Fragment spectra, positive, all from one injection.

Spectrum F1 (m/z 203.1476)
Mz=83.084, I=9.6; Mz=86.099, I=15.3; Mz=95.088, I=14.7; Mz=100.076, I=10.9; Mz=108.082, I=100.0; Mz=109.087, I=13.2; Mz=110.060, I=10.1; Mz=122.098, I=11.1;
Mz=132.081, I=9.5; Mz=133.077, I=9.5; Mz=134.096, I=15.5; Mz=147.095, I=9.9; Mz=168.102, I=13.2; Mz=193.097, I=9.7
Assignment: No annotation. Elutes at 3.6 min.

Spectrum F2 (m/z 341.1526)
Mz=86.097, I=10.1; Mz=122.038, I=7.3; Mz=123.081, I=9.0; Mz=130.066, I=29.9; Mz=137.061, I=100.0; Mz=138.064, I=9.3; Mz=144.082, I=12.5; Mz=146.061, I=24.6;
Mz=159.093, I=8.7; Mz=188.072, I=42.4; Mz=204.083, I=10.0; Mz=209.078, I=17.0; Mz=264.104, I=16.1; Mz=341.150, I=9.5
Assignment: Tentatively COc1cc(CNC(Cc2c[nH]c3ccccc23)C(=O)O)ccc1O (C19H20N2O4, [M+H]+). Elutes at 3.6 min.
Candidates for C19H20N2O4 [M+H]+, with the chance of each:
COc1cc(CNC(Cc2c[nH]c3ccccc23)C(=O)O)ccc1O, p=57%
COc1ccc(CNC(Cc2c[nH]c3ccccc23)C(=O)O)cc1O (in silico), p=3%
something else, p=40%
Peak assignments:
86.097 C5H12N+
130.066 C9H8N+
144.082 C10H10N+
146.061 C9H8NO+
159.093 C10H11N2+
188.072 C11H10NO2+
204.083 C15H10N+
264.104 C17H14NO2+ loss of C2H7NO2
341.150 precursor

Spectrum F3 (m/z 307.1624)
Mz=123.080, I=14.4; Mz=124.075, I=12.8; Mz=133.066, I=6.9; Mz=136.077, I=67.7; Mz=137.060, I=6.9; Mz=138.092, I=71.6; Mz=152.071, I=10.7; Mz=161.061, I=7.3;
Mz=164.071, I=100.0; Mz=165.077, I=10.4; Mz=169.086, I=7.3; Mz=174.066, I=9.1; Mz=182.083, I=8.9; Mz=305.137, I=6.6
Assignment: Low-mass fragments fit 138.092 C8H12NO+, 136.077 C8H10NO+. Ranked ion formulas (unconfirmed): C11H23N4O6+, score 0.12. Elutes at 3.8 min.

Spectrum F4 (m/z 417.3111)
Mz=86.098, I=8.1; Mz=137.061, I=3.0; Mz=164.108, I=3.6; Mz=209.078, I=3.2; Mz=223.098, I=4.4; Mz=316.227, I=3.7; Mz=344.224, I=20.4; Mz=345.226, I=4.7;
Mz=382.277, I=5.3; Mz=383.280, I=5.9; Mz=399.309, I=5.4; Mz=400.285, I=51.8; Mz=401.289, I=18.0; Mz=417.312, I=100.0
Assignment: Best ion formula, uncertain: C25H41N2O3+. Elutes at 4.0 min.
Peak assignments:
164.108 C10H14NO+
344.224 C21H30NO3+ loss of C4H11N
382.277 C25H36NO2+ loss of H2O + NH3
400.285 C25H38NO3+ loss of NH3
417.312 precursor

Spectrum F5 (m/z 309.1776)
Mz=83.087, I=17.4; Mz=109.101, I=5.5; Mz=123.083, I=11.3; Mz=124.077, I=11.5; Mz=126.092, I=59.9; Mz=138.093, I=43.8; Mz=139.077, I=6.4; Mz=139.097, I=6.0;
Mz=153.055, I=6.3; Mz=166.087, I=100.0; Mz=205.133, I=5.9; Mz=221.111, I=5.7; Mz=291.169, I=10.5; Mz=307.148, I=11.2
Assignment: Mass differences fit H2O to 291.169. Ranked ion formulas (unconfirmed): C11H25N4O6+, score 0.67. The first would be C11H24N4O6 as [M+H]+. Under C11H25N4O6+: peaks explained: 291.169 C11H23N4O5+, 166.087 C9H12NO2+, 138.093 C8H12NO+, 126.092 C7H12NO+, 124.077 C7H10NO+, 109.101 C8H13+, 83.087 C6H11+. Elutes at 4.1 min.

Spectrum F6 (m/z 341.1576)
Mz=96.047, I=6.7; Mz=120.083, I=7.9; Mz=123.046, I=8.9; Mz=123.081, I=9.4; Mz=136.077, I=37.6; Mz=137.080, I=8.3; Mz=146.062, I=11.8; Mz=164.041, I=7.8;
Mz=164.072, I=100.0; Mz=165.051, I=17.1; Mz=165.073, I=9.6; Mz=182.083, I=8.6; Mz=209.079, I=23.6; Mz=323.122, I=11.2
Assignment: Best ion formula, uncertain: C15H26NaO7+. The call may need more than this one scan. Some main peaks are unassigned, so the spectrum may be mixed. Elutes at 4.1 min.

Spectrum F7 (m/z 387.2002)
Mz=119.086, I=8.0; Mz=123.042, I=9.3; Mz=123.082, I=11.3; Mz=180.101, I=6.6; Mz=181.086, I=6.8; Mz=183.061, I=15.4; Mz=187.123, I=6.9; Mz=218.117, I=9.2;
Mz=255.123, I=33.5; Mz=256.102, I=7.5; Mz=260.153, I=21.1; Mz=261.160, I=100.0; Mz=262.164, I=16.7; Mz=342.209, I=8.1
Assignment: Low-mass fragments fit 119.086 C9H11+. Elutes at 4.3 min.

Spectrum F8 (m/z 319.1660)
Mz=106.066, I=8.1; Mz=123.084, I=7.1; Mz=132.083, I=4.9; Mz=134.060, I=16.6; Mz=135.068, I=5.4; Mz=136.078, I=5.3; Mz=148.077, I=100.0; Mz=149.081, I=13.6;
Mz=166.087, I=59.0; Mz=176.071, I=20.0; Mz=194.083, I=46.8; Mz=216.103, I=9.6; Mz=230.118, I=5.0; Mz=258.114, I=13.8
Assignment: Likely formula C17H22N2O4 ([M+H]+, ion C17H23N2O4+). Elutes at 4.3 min.
Peak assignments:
106.066 C7H8N+
134.060 C8H8NO+
148.077 C9H10NO+
166.087 C9H12NO2+
176.071 C10H10NO2+
194.083 C10H12NO3+
216.103 C13H14NO2+
230.118 C14H16NO2+ loss of C3H7NO2
258.114 C15H16NO3+ loss of C2H7NO

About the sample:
Species named by the depositors: Homo sapiens
MS platform: maXis
Study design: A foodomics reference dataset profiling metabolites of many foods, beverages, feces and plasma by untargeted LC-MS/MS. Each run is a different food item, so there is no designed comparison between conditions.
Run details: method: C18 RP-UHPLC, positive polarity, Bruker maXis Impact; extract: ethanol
Title: CIAO C18-LC-MS/MS Positive Polarity
